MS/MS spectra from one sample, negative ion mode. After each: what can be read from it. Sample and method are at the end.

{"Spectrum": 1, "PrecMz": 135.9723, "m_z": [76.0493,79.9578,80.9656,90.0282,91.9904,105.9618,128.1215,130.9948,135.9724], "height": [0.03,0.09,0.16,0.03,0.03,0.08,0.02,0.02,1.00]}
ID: Likely inorganic or metal-containing ion. This scan alone may not settle the call. (p = 0.78). Observed at 153 s. Energy setting: 53.

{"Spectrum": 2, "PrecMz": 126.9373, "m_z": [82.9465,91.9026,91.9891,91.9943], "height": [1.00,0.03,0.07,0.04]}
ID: Likely inorganic or metal-containing ion. This scan alone may not settle the call. (p = 0.78). Observed at 153 s. Energy setting: 53.

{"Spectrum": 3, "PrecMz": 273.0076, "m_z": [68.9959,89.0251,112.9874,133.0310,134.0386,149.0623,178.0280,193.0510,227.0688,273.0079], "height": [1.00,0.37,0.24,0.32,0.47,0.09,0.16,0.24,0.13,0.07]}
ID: C10H9O7S-; most likely C10H10O7S as [M-H]-. No structure assigned. The spectrum may be mixed. Observed at 153 s. Energy setting: 53.

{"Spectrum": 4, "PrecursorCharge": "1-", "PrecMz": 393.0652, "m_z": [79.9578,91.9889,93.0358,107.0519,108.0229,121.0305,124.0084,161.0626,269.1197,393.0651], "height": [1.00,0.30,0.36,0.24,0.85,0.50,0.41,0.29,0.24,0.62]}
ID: C18H17O8S-; most likely C18H18O8S as [M-H]-. No structure assigned. Observed at 153 s. Energy setting: 53.

{"Spectrum": 5, "PrecMz": 494.2575, "m_z": [54.9198,79.9577,80.9656,106.9822,124.0086,494.2592], "height": [0.04,1.00,0.14,0.07,0.06,0.79], "ann": ["","","HO3S-","","","C26H40NO6S- (precursor)"]}
ID: C26H40NO6S-; most likely C26H41NO6S as [M-H]-. No structure assigned. (p = 0.87). Observed at 154 s. Energy setting: 53.
Structure candidates for C26H41NO6S [M-H]-, most likely first: 0.06 CC(=CCC(=O)NCCS(=O)(=O)O)C1CCC2C3C(O)CC4CC(=O)CCC4(C)C3CCC12C; 0.04 CC(CCC(=O)NCCS(=O)(=O)O)C1CCC2C3C=CC4CC(=O)CCC4(C)C3CC(O)C12C (in silico); 0.90 other

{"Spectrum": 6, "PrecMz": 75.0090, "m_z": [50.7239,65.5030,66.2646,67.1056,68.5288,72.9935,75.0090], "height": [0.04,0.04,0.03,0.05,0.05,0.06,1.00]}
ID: Composition C2H3O3-; not identified further. This scan alone may not settle the call. Observed at 154 s. Energy setting: 53.

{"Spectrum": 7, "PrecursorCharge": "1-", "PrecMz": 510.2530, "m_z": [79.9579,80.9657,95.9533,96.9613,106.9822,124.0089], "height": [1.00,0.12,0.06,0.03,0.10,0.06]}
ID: Ranked ion formulas (unconfirmed): C26H40NO7S- (43% of fragment height). Observed at 156 s. Energy setting: 53.

{"Spectrum": 8, "PrecursorCharge": "1-", "PrecMz": 364.1802, "m_z": [79.9578,80.9657,93.9739,106.9822,364.1808], "height": [1.00,0.14,0.06,0.08,0.43], "ann": ["","HO3S-","","","C16H30NO6S- (precursor)"]}
ID: Best ion formula, uncertain: C16H30NO6S-. (p = 0.60). Observed at 156 s. Energy setting: 53.
Structure candidates for C16H31NO6S [M-H]-, most likely first: 0.10 O=C(O)CCCCCCCCCCCCC(=O)NCCS(=O)(=O)O (in silico); 0.90 other

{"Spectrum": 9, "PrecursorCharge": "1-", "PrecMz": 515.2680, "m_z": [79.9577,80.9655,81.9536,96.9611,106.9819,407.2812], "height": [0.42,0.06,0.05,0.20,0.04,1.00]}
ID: Ranked ion formulas (unconfirmed): C26H43O8S- (60% of fragment height). Observed at 157 s. Energy setting: 53.

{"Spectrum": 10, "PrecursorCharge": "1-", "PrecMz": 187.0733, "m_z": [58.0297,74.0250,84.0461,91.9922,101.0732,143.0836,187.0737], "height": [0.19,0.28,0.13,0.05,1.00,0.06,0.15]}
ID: Precursor loses C3H2O3 to 101.0732, C5H7NO3 to 58.0297. Low-mass fragments fit 74.0250 C2H4NO2-, 58.0297 C2H4NO-. Observed at 159 s. Energy setting: 53.

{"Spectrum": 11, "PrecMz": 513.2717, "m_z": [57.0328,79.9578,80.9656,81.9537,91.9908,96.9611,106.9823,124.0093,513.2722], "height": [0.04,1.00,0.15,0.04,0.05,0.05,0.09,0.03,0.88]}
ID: C26H42NO7S-; most likely C26H43NO7S as [M-H]-. No structure assigned. The selected precursor is its M+1 isotope peak. (p = 0.85). Observed at 160 s. Energy setting: 53.

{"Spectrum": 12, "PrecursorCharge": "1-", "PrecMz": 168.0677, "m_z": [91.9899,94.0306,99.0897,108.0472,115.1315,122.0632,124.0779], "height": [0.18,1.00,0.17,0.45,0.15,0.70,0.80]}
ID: Precursor loses CO2 to 124.0779, CH2O2 to 122.0632, C2H4O2 to 108.0472. Observed at 160 s. Energy setting: 53.

{"Spectrum": 13, "PrecursorCharge": "1-", "PrecMz": 464.3014, "m_z": [74.0250,95.0510,382.2799,402.3027,464.3034], "height": [1.00,0.03,0.03,0.04,0.48], "ann": ["C2H4NO2-","","","C25H40NO3- (loss of CH2O3)","C26H42NO6- (precursor)"]}
ID: [M-H]- of C26H43NO6; probably glycocholic acid, CC(CCC(=O)NCC(=O)O)C1CCC2C3C(O)CC4CC(O)CCC4(C)C3CC(O)C12C or a near isomer. (p = 0.84). Observed at 163 s. Energy setting: 53.
Structure candidates for C26H43NO6 [M-H]-, most likely first: 0.16 glycohyocholic acid, CC(CCC(=O)NCC(=O)O)C1CCC2C3C(O)C(O)C4CC(O)CCC4(C)C3CCC12C; 0.15 glycocholic acid, CC(CCC(=O)NCC(=O)O)C1CCC2C3C(O)CC4CC(O)CCC4(C)C3CC(O)C12C; 0.03 CC(CCC(=O)NCC(=O)O)C1CCC2C3(O)CCC4CC(O)CCC4(C)C3CC(O)C12C; 0.66 other

{"Spectrum": 14, "PrecMz": 228.9945, "m_z": [68.9959,112.9871,182.9896], "height": [1.00,0.29,0.08], "ann": ["CF3- (loss of C3H3F3O4)","","C3HF6O2- (loss of CH2O2)"]}
ID: Best ion formula, uncertain: C4H3F6O4-. (p = 0.84). Observed at 166 s. Energy setting: 53.

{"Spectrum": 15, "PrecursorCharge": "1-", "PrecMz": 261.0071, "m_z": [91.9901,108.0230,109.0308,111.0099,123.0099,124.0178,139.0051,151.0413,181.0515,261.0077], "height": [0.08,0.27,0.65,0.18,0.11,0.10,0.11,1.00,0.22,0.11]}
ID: Best ion formula, uncertain: C9H9O7S-. This ion alone may not settle the call. Observed at 166 s. Energy setting: 53.

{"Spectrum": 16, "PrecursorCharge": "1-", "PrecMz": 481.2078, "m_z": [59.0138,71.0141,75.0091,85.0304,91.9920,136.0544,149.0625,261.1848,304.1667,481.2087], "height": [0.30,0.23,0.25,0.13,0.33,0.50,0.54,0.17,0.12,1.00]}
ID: Best ion formula, uncertain: C24H33O10-. This scan alone may not settle the call. Observed at 170 s. Energy setting: 53.

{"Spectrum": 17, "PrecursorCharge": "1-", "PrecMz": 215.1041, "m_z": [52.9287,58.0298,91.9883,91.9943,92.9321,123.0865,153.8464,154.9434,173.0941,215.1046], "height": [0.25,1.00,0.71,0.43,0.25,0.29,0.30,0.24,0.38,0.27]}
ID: Best ion formula, uncertain: C9H15N2O4-. This scan alone may not settle the call. Much of the strong signal is not assigned to this ion. Observed at 173 s. Energy setting: 53.

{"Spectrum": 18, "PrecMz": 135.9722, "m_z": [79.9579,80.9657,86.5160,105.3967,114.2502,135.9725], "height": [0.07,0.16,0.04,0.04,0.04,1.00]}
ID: Likely inorganic or metal-containing ion. This scan alone may not settle the call. (p = 0.78). Observed at 176 s. Energy setting: 53.

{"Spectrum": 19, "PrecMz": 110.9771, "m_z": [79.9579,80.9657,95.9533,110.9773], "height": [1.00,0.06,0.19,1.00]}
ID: Likely inorganic or metal-containing ion. (p = 0.80). Observed at 176 s. Energy setting: 53.

{"Spectrum": 20, "PrecursorCharge": "1-", "PrecMz": 278.1065, "m_z": [61.9884,67.0328,79.9578,80.9658,93.9739,124.0091,184.0478,278.1067], "height": [0.06,0.04,1.00,0.09,0.13,0.12,0.05,0.18], "ann": ["","","","HO3S- (loss of C11H19NO2)","","","","C11H20NO5S- (precursor)"]}
ID: Best ion formula, uncertain: C11H20NO5S-. (p = 0.72). Observed at 176 s. Energy setting: 53.

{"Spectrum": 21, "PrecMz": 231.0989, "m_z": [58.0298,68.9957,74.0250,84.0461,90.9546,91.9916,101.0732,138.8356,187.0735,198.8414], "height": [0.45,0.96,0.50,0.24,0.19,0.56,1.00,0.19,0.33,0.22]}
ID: C9H15N2O5-; most likely C9H16N2O5 as [M-H]-. No structure assigned. Observed at 179 s. Energy setting: 53.

{"Spectrum": 22, "PrecMz": 89.0251, "m_z": [71.0140,72.9934,81.0413,87.0094,89.0251], "height": [0.03,0.01,0.01,0.02,1.00], "ann": ["C3H3O2- (loss of H2O)","C2HO3- (loss of CH4)","","","C3H5O3- (precursor)"]}
ID: C3H5O3-; most likely C3H6O3 as [M-H]-. No structure assigned. (p = 0.84). Observed at 182 s. Energy setting: 53.
Structure candidates for C3H6O3 [M-H]-, most likely first: 0.24 Lactic acid, CC(O)C(=O)O; 0.08 1,1-dihydroxypropan-2-one, CC(=O)C(O)O; 0.06 Dihydroxyacetone, O=C(CO)CO; 0.05 prop-2-ene-1,1,2-triol, C=C(O)C(O)O; 0.04 3,3-dihydroxypropanal, O=CCC(O)O; 0.53 other

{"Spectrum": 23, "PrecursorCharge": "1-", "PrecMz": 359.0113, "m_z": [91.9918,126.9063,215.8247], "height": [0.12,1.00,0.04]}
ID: Likely inorganic or metal-containing ion. (p = 0.65). Observed at 183 s. Energy setting: 53.

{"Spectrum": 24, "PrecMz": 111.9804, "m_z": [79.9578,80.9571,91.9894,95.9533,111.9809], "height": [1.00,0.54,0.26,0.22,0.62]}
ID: Likely inorganic or metal-containing ion. (p = 0.80). Observed at 183 s. Energy setting: 53.

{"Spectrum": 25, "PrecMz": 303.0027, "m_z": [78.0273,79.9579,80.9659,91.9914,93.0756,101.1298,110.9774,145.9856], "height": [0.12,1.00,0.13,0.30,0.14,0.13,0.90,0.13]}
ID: Likely inorganic or metal-containing ion. (p = 0.80). Observed at 183 s. Energy setting: 53.

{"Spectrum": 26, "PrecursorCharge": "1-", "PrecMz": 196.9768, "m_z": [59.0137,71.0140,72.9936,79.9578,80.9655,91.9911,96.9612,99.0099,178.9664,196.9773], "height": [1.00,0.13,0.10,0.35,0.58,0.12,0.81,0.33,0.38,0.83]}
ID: Precursor loses H2O to 178.9664. Low-mass fragments fit 72.9936 C2HO3-, 71.0140 C3H3O2-, 59.0137 C2H3O2-. Observed at 185 s. Energy setting: 53.

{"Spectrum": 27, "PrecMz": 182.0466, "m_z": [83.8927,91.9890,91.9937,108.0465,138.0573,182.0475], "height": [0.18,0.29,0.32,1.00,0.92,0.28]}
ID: Precursor loses CO2 to 138.0573, C2H2O3 to 108.0465. Observed at 186 s. Energy setting: 53.

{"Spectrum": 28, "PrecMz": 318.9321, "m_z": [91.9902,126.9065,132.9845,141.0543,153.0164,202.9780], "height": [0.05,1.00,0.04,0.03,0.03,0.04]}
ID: Likely inorganic or metal-containing ion. (p = 0.65). Observed at 186 s. Energy setting: 53.

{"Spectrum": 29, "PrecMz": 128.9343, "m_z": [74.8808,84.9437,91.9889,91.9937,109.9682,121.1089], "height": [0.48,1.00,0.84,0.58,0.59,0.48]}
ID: Likely inorganic or metal-containing ion. This scan alone may not settle the call. (p = 0.78) The spectrum may be mixed. Observed at 186 s. Energy setting: 53.

{"Spectrum": 30, "PrecursorCharge": "1-", "PrecMz": 228.9944, "m_z": [68.9958,112.9871,182.9897], "height": [1.00,0.30,0.08], "ann": ["CF3- (loss of C3H3F3O4)","","C3HF6O2- (loss of CH2O2)"]}
ID: Best ion formula, uncertain: C4H3F6O4-. (p = 0.84). Observed at 189 s. Energy setting: 53.

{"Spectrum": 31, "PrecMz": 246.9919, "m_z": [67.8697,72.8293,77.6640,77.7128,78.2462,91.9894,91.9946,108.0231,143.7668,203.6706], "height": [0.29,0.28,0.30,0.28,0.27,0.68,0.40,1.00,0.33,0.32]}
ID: Composition C8H7O7S-; not identified further. This scan alone may not settle the call. Much of the strong signal is not assigned to this ion. Observed at 193 s. Energy setting: 53.

{"Spectrum": 32, "PrecMz": 223.0651, "m_z": [59.0481,80.9656,91.9911,198.9590], "height": [0.09,1.00,0.16,0.09], "ann": ["","HO3S- (loss of C8H14O2)","",""]}
ID: C8H15O5S-; most likely C8H16O5S as [M-H]-. No structure assigned. This scan alone may not settle the call. (p = 0.76). Observed at 193 s. Energy setting: 53.

{"Spectrum": 33, "PrecMz": 510.2528, "m_z": [79.9578,80.9657,106.9822,124.0091,510.2519], "height": [1.00,0.11,0.09,0.05,0.66], "ann": ["","HO3S-","","","C26H40NO7S- (precursor)"]}
ID: Best ion formula, uncertain: C26H40NO7S-. (p = 0.68). Observed at 195 s. Energy setting: 53.

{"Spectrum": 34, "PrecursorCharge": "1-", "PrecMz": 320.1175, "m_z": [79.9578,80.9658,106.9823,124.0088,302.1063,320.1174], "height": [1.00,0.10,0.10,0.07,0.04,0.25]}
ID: Ranked ion formulas (unconfirmed): C13H22NO6S- (37% of fragment height). If right, neutral C13H23NO6S, [M-H]-. Observed at 196 s. Energy setting: 53.

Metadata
Species: Mus musculus
Acquired on: Thermo Q Exactive Orbitrap
Treatment: intracerebroventricular leptin
Material: duodenum intestinal content
Time: 4 h after injection
Dose: 3 µg per mouse
Sample metadata: sample source: Intestinal content; treatment group: Leptin
Title: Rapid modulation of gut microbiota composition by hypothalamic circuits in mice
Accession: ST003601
